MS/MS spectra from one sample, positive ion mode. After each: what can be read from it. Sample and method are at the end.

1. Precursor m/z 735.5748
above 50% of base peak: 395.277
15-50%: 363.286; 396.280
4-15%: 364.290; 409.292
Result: Ranked ion formulas (unconfirmed): C42H80NaO8+ (score 0.34, explains 93%). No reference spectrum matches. Eluted at 4.5 min.

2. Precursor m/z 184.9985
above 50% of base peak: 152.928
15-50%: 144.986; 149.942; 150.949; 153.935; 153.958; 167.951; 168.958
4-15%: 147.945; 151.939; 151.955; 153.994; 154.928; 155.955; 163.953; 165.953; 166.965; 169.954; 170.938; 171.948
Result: Reads as inorganic or metal-containing ion. Estimated probability 0.80. Eluted at 0.5 min.

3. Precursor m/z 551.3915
above 50% of base peak: 551.391 [C30H56NaO7+ precursor]
15-50%: 367.247
4-15%: 339.212 [C17H32NaO5+]; 349.232; 353.234; 363.251 [C20H36NaO4+ loss of C10H20O3]; 381.263 [C22H37O5+ loss of C8H19NaO2]; 395.275 [C21H40NaO5+ loss of C9H16O2]
below 4%: 155.066; 179.103; 181.081; 183.101 [C10H15O3+]; 211.133 [C12H19O3+]; 225.140; 239.160 [C12H24NaO3+]; 321.201; 335.215; 364.252; 367.167; 368.252; 377.264 [C21H38NaO4+ loss of C9H18O3]; 378.270; 381.218; 383.266; 391.288; 396.282; 409.292; 549.335
Result: Ion formula probably C30H56NaO7+. Estimated probability 0.61. Eluted at 5.5 min.

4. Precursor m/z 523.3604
above 50% of base peak: 523.360 [C28H52NaO7+ precursor]
15-50%: 269.135 [C12H22NaO5+]
4-15%: 270.139; 325.200 [C18H29O5+ loss of C10H23NaO2]; 339.212; 353.231 [C20H33O5+ loss of C8H19NaO2]; 363.251 [C20H36NaO4+ loss of C8H16O3]; 367.245 [C19H36NaO5+ loss of C9H16O2]; 381.260 [C20H38NaO5+ loss of C8H14O2]; 391.282 [C22H40NaO4+ loss of C6H12O3]; 463.303 [C25H44NaO6+ loss of C3H8O]
below 4%: 155.067 [C6H12NaO3+]; 183.098; 197.114 [C9H18NaO3+]; 211.130 [C10H20NaO3+]; 307.187 [C16H28NaO4+]; 311.184; 321.202 [C17H30NaO4+]; 326.203; 335.218 [C18H32NaO4+ loss of C10H20O3]; 349.235 [C19H34NaO4+ loss of C9H18O3]; 364.253; 365.262; 382.265; 392.288; 403.286; 409.291 [C22H42NaO5+ loss of C6H10O2]; 464.308
Result: Ion formula probably C28H52NaO7+. Estimated probability 0.51. Eluted at 5.0 min.

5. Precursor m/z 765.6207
above 50% of base peak: 423.309 [C25H43O5+]; 451.340 [C27H47O5+]
15-50%: 363.286; 424.314; 437.325 [C26H45O5+]; 451.303 [C26H43O6+]; 452.342
4-15%: 237.108; 253.175; 337.281; 353.128; 355.172; 357.277 [C24H37O2+]; 364.286; 365.180; 367.170; 425.303; 447.339; 491.314; 491.371 [C30H51O5+]
Result: Ion formula probably C46H85O8+. This scan alone may not settle the call. Estimated probability 0.56. Eluted at 5.1 min.

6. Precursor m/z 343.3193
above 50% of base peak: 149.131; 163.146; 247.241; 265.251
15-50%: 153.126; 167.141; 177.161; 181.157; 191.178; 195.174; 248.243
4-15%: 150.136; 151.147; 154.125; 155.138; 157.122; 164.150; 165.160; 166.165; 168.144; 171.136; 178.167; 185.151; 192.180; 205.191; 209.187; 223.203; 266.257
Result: Ion formula probably C21H43O3+. Another ion of the same compound would help confirm this. Some main peaks are unassigned, so the spectrum may be mixed. Eluted at 4.8 min.

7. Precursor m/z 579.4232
above 50% of base peak: 579.423 [C32H60NaO7+ precursor]
4-15%: 367.245 [C19H36NaO5+]; 377.264 [C21H38NaO4+]; 381.259 [C20H38NaO5+ loss of C12H22O2]; 395.275 [C21H40NaO5+ loss of C11H20O2]; 409.291 [C22H42NaO5+ loss of C10H18O2]; 410.297; 423.308 [C23H44NaO5+ loss of C9H16O2]
below 4%: 183.099 [C8H16NaO3+]; 211.129 [C10H20NaO3+]; 225.148 [C13H21O3+]; 239.161 [C12H24NaO3+]; 325.200 [C18H29O5+]; 339.327 [C22H43O2+]; 349.232; 350.237; 357.277 [C22H38NaO2+]; 363.249 [C20H36NaO4+]; 368.249; 378.273; 382.265; 391.280 [C22H40NaO4+ loss of C10H20O3]; 396.284; 397.272; 405.296 [C23H42NaO4+ loss of C9H18O3]; 419.316; 437.315; 577.401
Result: Ion formula probably C32H60NaO7+. Another ion of the same compound would help confirm this. Estimated probability 0.67. Eluted at 6.0 min.

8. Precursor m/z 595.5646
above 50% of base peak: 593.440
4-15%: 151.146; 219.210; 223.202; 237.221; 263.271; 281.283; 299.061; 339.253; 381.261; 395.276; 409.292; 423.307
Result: Ion formula probably C38H75O4+. Some main peaks are unassigned, so the spectrum may be mixed. Eluted at 6.2 min.

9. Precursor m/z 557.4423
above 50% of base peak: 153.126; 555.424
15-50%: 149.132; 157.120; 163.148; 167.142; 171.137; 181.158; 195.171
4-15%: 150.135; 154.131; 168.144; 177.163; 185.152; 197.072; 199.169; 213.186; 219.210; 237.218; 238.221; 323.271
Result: Ion C32H61O7+, likely [M+H]+ of C32H60O7; structure open. Eluted at 6.1 min.

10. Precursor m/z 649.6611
above 50% of base peak: 312.325 [C20H42NO+]
15-50%: 313.329; 338.342 [C22H44NO+]
4-15%: 303.304 [C22H39+]; 321.314 [C22H41O+]; 339.345
Result: Ion formula probably C42H85N2O2+. Estimated probability 0.71. Eluted at 5.8 min.

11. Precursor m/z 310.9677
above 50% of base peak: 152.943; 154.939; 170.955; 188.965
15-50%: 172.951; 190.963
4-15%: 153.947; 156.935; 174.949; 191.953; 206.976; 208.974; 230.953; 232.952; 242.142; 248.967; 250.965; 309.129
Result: Reads as inorganic or metal-containing ion. Estimated probability 0.80. Eluted at 1.1 min.

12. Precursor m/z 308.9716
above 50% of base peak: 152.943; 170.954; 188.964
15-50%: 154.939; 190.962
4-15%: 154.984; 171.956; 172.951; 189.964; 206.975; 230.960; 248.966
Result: Reads as inorganic or metal-containing ion. Estimated probability 0.80. Eluted at 3.1 min.

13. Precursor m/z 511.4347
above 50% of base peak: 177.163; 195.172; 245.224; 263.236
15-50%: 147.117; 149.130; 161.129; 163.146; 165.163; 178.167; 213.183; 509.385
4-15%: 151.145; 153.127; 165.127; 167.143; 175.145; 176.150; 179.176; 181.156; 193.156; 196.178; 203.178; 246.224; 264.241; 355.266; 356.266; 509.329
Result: Ion formula probably C31H59O5+. Eluted at 5.9 min.

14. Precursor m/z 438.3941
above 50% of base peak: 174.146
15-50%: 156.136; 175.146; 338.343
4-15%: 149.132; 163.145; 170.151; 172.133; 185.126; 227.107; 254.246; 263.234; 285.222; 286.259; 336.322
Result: Ion formula C27H52NO3+; adduct and structure open. Some main peaks are unassigned, so the spectrum may be mixed. Eluted at 6.0 min.

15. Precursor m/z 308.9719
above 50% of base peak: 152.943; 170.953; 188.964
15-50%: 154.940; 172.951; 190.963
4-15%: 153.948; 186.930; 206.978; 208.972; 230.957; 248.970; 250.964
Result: Reads as inorganic or metal-containing ion. Estimated probability 0.80. Eluted at 1.8 min.

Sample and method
MS platform: maXis
Sample: method: LC-MS/MS, maXis Q-ToF, positive mode; run type: standard; material: synthetic acyl ester mixture with fatty acid C20:0
Study: Synthetic mixtures of acyl esters
Accession: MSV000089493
